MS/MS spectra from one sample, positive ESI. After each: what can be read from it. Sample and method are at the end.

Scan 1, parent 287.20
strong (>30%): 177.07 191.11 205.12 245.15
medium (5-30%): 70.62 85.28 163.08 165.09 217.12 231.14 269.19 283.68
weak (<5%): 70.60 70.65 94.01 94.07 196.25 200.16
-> Ion formula probably C19H27O2+. May be an in-source fragment. Estimated probability 0.75. Elutes at 9.5 min.

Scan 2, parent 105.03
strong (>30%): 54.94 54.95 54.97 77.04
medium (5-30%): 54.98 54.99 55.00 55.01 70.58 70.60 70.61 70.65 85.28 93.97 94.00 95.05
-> Ion formula C7H5O+; adduct and structure open. May be an in-source fragment. Elutes at 9.7 min.

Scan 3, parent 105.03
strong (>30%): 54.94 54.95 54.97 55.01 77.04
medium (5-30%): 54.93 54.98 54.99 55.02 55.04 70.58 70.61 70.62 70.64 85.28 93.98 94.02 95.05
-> Ion formula C7H5O+; adduct and structure open. May be an in-source fragment. Elutes at 10.5 min.

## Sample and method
Species: Homo sapiens
Instrument: LTQ Orbitrap
Method: positive ionization, DDA, LTQ Orbitrap
Material: urine
Time: 0 min
Treatment: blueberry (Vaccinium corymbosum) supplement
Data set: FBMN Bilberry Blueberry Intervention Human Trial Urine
